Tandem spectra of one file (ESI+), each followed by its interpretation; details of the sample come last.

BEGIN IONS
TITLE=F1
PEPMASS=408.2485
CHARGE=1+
70.066 9 C4H8N+
84.045 3
86.097 52 C5H12N+
120.081 40 C8H10N+
129.102 3
132.101 4 C6H14NO2+
136.076 100 C8H10NO+
137.079 4
162.091 10 C10H12NO+
164.082 4
166.085 3
186.091 2
197.129 3
231.113 3
249.123 40 C13H17N2O3+ loss of C8H17NO2
249.159 37 C14H21N2O2+ loss of C7H13NO3
250.124 3
295.167 3
END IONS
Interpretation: Tentatively Tyr-Leu-Ile, CCC(C)C(NC(=O)C(CC(C)C)NC(=O)C(N)Cc1ccc(O)cc1)C(=O)O or a related isomer (C21H33N3O5, [M+H]+). Eluted at 7.4 min.

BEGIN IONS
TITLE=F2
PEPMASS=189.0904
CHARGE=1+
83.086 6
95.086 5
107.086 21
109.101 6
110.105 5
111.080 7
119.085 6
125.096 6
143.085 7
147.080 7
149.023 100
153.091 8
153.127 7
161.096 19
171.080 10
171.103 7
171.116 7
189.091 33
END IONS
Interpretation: Composition C12H13O2+; not identified further. Some main peaks are unassigned, so the spectrum may be mixed. Eluted at 7.5 min.

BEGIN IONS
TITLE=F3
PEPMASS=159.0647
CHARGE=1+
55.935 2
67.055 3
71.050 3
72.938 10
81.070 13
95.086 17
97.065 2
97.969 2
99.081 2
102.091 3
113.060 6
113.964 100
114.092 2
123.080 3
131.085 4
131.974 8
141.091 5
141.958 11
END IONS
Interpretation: Composition C7H11O4+; not identified further. Another ion of the same compound would help confirm this. Some main peaks are unassigned, so the spectrum may be mixed. Eluted at 7.5 min.

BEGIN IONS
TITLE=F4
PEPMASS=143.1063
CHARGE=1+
55.055 39 C4H7+ loss of C4H8O2
69.070 26 C5H9+ loss of C3H6O2
71.050 10 C4H7O+ loss of C4H8O
79.055 9 C6H7+ loss of C2H8O2
81.070 11 C6H9+ loss of C2H6O2
83.086 100 C6H11+ loss of C2H4O2
84.960 59
85.065 19 C5H9O+ loss of C3H6O
97.029 8
97.065 14 C6H9O+ loss of C2H6O
97.101 58 C7H13+ loss of CH2O2
102.013 10
107.085 13 C8H11+ loss of 2 H2O
120.023 14
125.023 16
125.060 9
125.096 21 C8H13O+ loss of H2O
143.106 20 C8H15O2+ precursor
END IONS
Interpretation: Ion C8H15O2+, likely [M+H]+ of C8H14O2; structure open. Eluted at 7.5 min.

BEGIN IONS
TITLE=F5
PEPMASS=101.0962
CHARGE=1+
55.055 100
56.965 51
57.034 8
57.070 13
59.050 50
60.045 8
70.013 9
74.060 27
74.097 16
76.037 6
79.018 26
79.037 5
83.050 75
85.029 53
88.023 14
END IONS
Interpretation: Best ion formula, uncertain: C6H13O+. A better scan would help confirm this. Eluted at 7.5 min.

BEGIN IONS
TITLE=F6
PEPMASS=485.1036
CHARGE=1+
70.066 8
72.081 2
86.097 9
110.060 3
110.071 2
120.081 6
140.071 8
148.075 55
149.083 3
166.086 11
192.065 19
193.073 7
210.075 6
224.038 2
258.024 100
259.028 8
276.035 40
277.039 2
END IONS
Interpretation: By mass alone: 140.071 C7H10NO2+, 120.081 C8H10N+, 86.097 C5H12N+, 70.066 C4H8N+. Eluted at 7.5 min.

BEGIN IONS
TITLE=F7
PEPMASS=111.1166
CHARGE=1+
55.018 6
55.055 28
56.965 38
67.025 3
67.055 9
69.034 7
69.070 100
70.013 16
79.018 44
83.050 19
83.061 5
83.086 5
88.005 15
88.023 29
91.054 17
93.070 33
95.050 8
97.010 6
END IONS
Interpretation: Composition C8H15+; not identified further. A better scan would help confirm this. Eluted at 7.5 min.

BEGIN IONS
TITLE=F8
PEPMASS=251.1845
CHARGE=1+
57.034 5 C3H5O+ loss of C9H22O4
59.050 100 C3H7O+ loss of C9H20O4
95.086 8 C7H11+ loss of C5H16O5
101.060 4 C5H9O2+ loss of C7H18O3
107.086 4 C8H11+ loss of C4H16O5
109.101 4
117.091 4 C6H13O2+ loss of C6H14O3
120.057 4
123.080 4
125.096 5 C8H13O+ loss of C4H14O4
135.117 5 C10H15+ loss of C2H12O5
149.023 62
163.075 22
177.054 4
179.070 9
197.080 4
215.090 4
233.117 4
END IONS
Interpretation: Ion C12H27O5+, likely [M+H]+ of C12H26O5; structure open. A better scan would help confirm this. Eluted at 7.6 min.
Possible structures for C12H26O5 [M+H]+ (probability): Tetrapropylene glycol, CC(O)COC(C)COC(C)COC(C)CO 22%; CC(O)COC(C)COCC(C)OCC(C)O 7%; something else 71%

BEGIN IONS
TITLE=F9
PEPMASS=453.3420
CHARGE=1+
70.065 46 C4H8N+
84.081 10 C5H10N+
86.097 35 C5H12N+
110.071 9 C5H8N3+
120.081 16 C8H10N+
136.075 12 C8H10NO+
199.107 32 C9H15N2O3+
209.165 24 C12H21N2O+
226.192 9
228.159 8 C12H22NO3+
251.882 8
270.144 63 C12H20N3O4+ loss of C12H25N
322.246 75
323.250 13
340.261 11
435.333 100 C24H43N4O3+ loss of H2O
436.337 34
453.345 70 C24H45N4O4+ precursor
END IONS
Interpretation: Best ion formula, uncertain: C24H45N4O4+. Eluted at 7.6 min.
Possible structures for C24H44N4O4 [M+H]+ (probability): O=C1CCCCCNC(=O)CCCCCNC(=O)CCCCCNC(=O)CCCCCN1 20%; CCC(C)C1NC(=O)C(CC(C)C)NC(=O)C(C(C)CC)NC(=O)C(CC(C)C)NC1=O 11%; something else 69%

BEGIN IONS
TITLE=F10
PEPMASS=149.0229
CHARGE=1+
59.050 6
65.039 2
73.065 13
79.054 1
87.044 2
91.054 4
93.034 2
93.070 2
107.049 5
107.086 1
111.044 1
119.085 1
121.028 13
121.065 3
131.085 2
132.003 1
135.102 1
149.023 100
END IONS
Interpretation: Composition C8H5O3+; not identified further. A better scan would help confirm this. Eluted at 7.6 min.

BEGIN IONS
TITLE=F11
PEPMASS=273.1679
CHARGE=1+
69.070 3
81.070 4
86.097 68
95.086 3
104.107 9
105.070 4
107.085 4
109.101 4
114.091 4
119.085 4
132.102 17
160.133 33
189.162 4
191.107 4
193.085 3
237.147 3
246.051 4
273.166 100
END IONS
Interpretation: By mass alone: 119.085 C9H11+, 114.091 C6H12NO+, 109.101 C8H13+, 107.085 C8H11+, 105.070 C8H9+, 104.107 C5H14NO+, 95.086 C7H11+, 86.097 C5H12N+, 81.070 C6H9+. Possible markers: 86.097 (leucine or isoleucine immonium). Eluted at 7.6 min.

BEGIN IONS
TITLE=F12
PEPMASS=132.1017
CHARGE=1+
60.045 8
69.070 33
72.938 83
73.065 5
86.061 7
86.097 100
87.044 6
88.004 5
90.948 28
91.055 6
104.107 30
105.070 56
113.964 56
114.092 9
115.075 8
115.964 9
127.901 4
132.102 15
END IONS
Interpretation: Ion C6H14NO2+, likely [M+H]+ of C6H13NO2; structure open. Some main peaks are unassigned, so the spectrum may be mixed. Eluted at 7.6 min.

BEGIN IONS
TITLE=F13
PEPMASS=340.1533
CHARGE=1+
199.984 6
235.074 28 C16H11O2+ loss of C4H11NO2
236.079 5
265.084 16
266.019 6
277.110 12 C18H15NO2+•
278.092 100 C18H14O3+•
279.065 5
279.097 12
283.062 5
284.071 8
286.066 12
294.087 81 C18H14O4+•
295.091 9
309.111 75 C19H17O4+ loss of CH5N
310.114 11
321.034 4
322.104 9
END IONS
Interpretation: [M+H]+ of C20H21NO4; probably Nantenine, COc1cc2c3c(c1OC)-c1cc4c(cc1CC3N(C)CC2)OCO4 or a near isomer. Likely class: Aporphines. Eluted at 7.6 min.
Possible structures for C20H21NO4 [M+H]+ (probability): Nantenine, COc1cc2c3c(c1OC)-c1cc4c(cc1CC3N(C)CC2)OCO4 49%; COc1cc2c3c(c1OC)-c1c(ccc4c1OCO4)CC3N(C)CC2 4%; CNCCc1cc(OC)c(OC)c2c1ccc1cc3c(cc12)OCO3 4%; Eschscholtzidine, COc1cc2c(cc1OC)C1Cc3cc4c(cc3C(C2)N1C)OCO4 3%; something else 40%

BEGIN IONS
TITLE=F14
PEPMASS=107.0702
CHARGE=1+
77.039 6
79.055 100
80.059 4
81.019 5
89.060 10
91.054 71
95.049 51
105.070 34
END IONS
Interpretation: Composition C4H11O3+; not identified further. A better scan would help confirm this. Some main peaks are unassigned, so the spectrum may be mixed. Eluted at 7.6 min.

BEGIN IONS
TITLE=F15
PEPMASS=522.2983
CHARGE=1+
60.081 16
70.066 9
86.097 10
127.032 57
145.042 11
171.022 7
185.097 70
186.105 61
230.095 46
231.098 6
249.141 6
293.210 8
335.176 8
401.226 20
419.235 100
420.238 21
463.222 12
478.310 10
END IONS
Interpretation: By mass alone: 86.097 C5H12N+, 70.066 C4H8N+, 60.081 C3H10N+. Eluted at 7.7 min.

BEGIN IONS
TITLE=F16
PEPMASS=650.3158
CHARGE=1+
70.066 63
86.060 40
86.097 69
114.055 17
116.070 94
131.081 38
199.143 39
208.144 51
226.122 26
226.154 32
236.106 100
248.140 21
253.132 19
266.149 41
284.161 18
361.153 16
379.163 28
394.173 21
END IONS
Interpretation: By mass alone: 131.081 C5H11N2O2+, 116.070 C5H10NO2+, 114.055 C5H8NO2+, 86.097 C5H12N+, 86.060 C4H8NO+, 70.066 C4H8N+. Possible markers: 86.097 (leucine or isoleucine immonium), 70.066 (proline immonium). Eluted at 7.7 min.

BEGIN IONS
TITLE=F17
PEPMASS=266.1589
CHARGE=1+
93.070 10 C7H9+ loss of C4H15NO6
107.086 10 C8H11+ loss of C3H13NO6
119.086 8 C9H11+ loss of C2H13NO6
121.101 79 C9H13+ loss of C2H11NO6
131.085 22 C10H11+ loss of CH13NO6
139.111 24 C9H15O+ loss of C2H9NO5
149.096 44 C10H13O+ loss of CH11NO5
159.080 12
167.106 100 C10H15O2+ loss of CH9NO4
168.110 8
177.091 21 C11H13O2+ loss of H11NO4
185.117 61 C10H17O3+ loss of CH7NO3
195.101 32 C11H15O3+ loss of H9NO3
203.128 8 C10H19O4+ loss of CH5NO2
213.111 21 C11H17O4+ loss of 2 H2O + NH3
231.123 10 C11H19O5+ loss of H2O + NH3
249.090 14
249.113 22
END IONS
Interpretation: Tentatively 2,3-dihydroxyundecanedioic acid, O=C(O)CCCCCCCC(O)C(O)C(=O)O or a related isomer (C11H20O6, [M+NH4]+). Eluted at 7.7 min.
Possible structures for C11H20O6 [M+NH4]+ (probability): 2,3-dihydroxyundecanedioic acid, O=C(O)CCCCCCCC(O)C(O)C(=O)O 24%; something else 76%

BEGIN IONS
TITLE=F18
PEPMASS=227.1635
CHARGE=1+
81.070 19 C6H9+ loss of C7H14O3
93.070 22 C7H9+ loss of C6H14O3
95.086 22 C7H11+ loss of C6H12O3
99.044 20 C5H7O2+ loss of C8H16O
99.081 24 C6H11O+ loss of C7H12O2
107.086 22 C8H11+ loss of C5H12O3
109.101 100 C8H13+ loss of C5H10O3
121.101 26 C9H13+ loss of C4H10O3
123.080 39 C8H11O+ loss of C5H12O2
133.101 26 C10H13+ loss of C3H10O3
149.132 26 C11H17+ loss of C2H6O3
151.111 63 C10H15O+ loss of C3H8O2
163.111 20 C11H15O+ loss of C2H8O2
173.133 20 C13H17+ loss of 3 H2O
191.106 34
191.143 22 C13H19O+ loss of 2 H2O
209.117 20
209.153 28 C13H21O2+ loss of H2O
END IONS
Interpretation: Ion C13H23O3+, likely [M+H]+ of C13H22O3; structure open. Eluted at 7.7 min.
Possible structures for C13H22O3 [M+H]+ (probability): 6,6-dimethyl-2,5,10-undecanetrione, CC(=O)CCCC(C)(C)C(=O)CCC(C)=O 19%; something else 81%

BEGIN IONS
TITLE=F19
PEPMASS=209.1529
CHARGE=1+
59.050 41 C3H7O+ loss of C10H14O
81.070 41 C6H9+ loss of C7H12O2
93.070 50 C7H9+ loss of C6H12O2
95.086 38 C7H11+ loss of C6H10O2
107.086 51 C8H11+ loss of C5H10O2
109.101 37 C8H13+ loss of C5H8O2
121.065 32 C8H9O+ loss of C5H12O
121.101 48 C9H13+ loss of C4H8O2
123.081 46 C8H11O+ loss of C5H10O
133.101 42 C10H13+ loss of C3H8O2
145.064 100
149.132 63 C11H17+ loss of C2H4O2
151.111 67 C10H15O+ loss of C3H6O
163.075 90
163.112 36 C11H15O+ loss of C2H6O
191.106 60
191.143 42 C13H19O+ loss of H2O
209.153 66 C13H21O2+ precursor
END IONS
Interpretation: Ion C13H21O2+, likely [M+H]+ of C13H20O2; structure open. Eluted at 7.7 min.
Possible structures for C13H20O2 [M+H]+ (probability): CC(=O)C=CC12OC1(C)CCCC2(C)C 17%; hydroxy-beta-ionone, CC(=O)C=CC1=C(C)CC(O)CC1(C)C 6%; something else 77%

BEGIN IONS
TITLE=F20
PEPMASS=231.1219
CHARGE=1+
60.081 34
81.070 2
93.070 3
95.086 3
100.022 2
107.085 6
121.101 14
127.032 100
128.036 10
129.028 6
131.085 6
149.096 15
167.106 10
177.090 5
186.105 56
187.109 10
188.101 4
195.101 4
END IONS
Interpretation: Composition C11H19O5+; not identified further. A better scan would help confirm this. Some main peaks are unassigned, so the spectrum may be mixed. Eluted at 7.7 min.

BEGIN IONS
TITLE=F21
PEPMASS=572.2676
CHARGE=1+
70.066 6
86.097 5
151.075 4 C9H11O2+
161.059 5 C10H9O2+
163.075 26 C10H11O2+
167.070 100 C9H11O3+
168.073 5
177.090 5 C11H13O2+
179.070 5 C10H11O3+
181.085 8 C10H13O3+
187.075 4 C12H11O2+
193.085 32 C11H13O3+
233.116 8 C14H17O3+
237.111 5 C13H17O4+
249.111 20 C14H17O4+
250.115 19
323.126 5
355.153 7
END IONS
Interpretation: Tentatively Ssioriside, COc1cc(CC(CO)C(COC2OCC(O)C(O)C2O)Cc2cc(OC)c(O)c(OC)c2)cc(OC)c1O or a related isomer (C27H38O12, [M+NH4]+). Likely class: Lignan glycosides. Eluted at 7.7 min.
Possible structures for C27H38O12 [M+NH4]+ (probability): Ssioriside, COc1cc(CC(CO)C(COC2OCC(O)C(O)C2O)Cc2cc(OC)c(O)c(OC)c2)cc(OC)c1O 65%; something else 35%

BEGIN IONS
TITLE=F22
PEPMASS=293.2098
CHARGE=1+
67.055 25 C5H7+
81.070 26 C6H9+
93.070 17 C7H9+
95.049 15 C6H7O+ loss of C12H22O2
95.086 28 C7H11+ loss of C11H18O3
107.086 13 C8H11+ loss of C10H18O3
109.101 20 C8H13+ loss of C10H16O3
115.039 17 C5H7O3+ loss of C13H22
119.085 20 C9H11+ loss of C9H18O3
123.080 13 C8H11O+ loss of C10H18O2
129.018 16
133.101 16 C10H13+ loss of C8H16O3
137.096 20 C9H13O+ loss of C9H16O2
147.116 15 C11H15+ loss of C7H14O3
157.049 100
233.080 57
275.199 25 C18H27O2+ loss of H2O
293.211 26 C18H29O3+ precursor
END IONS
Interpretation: Best ion formula, uncertain: C18H29O3+. Possibly formed in the source. Eluted at 7.7 min.

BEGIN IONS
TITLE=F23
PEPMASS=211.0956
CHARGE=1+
73.029 15 C3H5O2+ loss of C8H10O2
95.086 7 C7H11+ loss of C4H4O4
105.033 9 C7H5O+ loss of C4H10O3
107.049 7 C7H7O+ loss of C4H8O3
119.085 9 C9H11+ loss of C2H4O4
124.052 34 C7H8O2+•
133.100 9 C10H13+ loss of CH2O4
135.044 15 C8H7O2+ loss of C3H8O2
139.075 49 C8H11O2+ loss of C3H4O2
147.080 8 C10H11O+ loss of CH2O2 + H2O
147.116 7
149.059 15 C9H9O2+ loss of C2H6O2
165.054 100 C9H9O3+ loss of C2H6O
165.091 9 C10H13O2+ loss of CH2O2
166.058 6
193.085 45 C11H13O3+ loss of H2O
193.122 8
211.096 12 C11H15O4+ precursor
END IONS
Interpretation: Tentatively 1-(3,4-dimethoxyphenyl)-3-hydroxypropan-1-one, COc1ccc(C(=O)CCO)cc1OC or a related isomer (C11H14O4, [M+H]+). Eluted at 7.7 min.
Possible structures for C11H14O4 [M+H]+ (probability): 1-(3,4-dimethoxyphenyl)-3-hydroxypropan-1-one, COc1ccc(C(=O)CCO)cc1OC 41%; something else 59%

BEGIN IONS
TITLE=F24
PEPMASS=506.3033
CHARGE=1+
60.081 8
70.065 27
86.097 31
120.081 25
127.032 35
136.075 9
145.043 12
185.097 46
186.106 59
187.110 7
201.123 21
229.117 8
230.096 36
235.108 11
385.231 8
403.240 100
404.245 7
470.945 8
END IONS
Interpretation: Tentative formulas, best first: C27H44N3O4S+ 0.11. By mass alone: 136.075 C8H10NO+, 120.081 C8H10N+, 86.097 C5H12N+, 70.065 C4H8N+, 60.081 C3H10N+. Possible markers: 120.081 (phenylalanine immonium), 86.097 (leucine or isoleucine immonium), 70.065 (proline immonium). Eluted at 7.7 min.

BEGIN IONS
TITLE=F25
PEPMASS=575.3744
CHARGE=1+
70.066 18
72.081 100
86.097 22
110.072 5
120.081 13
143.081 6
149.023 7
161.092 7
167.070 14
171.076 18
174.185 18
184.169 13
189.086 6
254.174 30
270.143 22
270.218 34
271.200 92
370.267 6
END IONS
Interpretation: Tentative formulas, best first: C26H51N6O8+ 0.21. By mass alone: 174.185 C10H24NO+, 171.076 C7H11N2O3+, 161.092 C6H13N2O3+, 143.081 C6H11N2O2+, 120.081 C8H10N+, 86.097 C5H12N+, 72.081 C4H10N+, 70.066 C4H8N+. Possible markers: 86.097 (leucine or isoleucine immonium), 70.066 (proline immonium). Eluted at 7.7 min.

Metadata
Listed for the study as a whole: Bacteria, Fungi
MS platform: Q Exactive Plus
Preparation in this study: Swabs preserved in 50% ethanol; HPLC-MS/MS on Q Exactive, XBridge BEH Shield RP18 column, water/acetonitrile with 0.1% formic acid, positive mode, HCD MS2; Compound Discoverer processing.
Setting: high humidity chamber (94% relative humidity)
Material: building material coupon swab
Project: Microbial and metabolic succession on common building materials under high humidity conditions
Tags: metabolomics, built environment
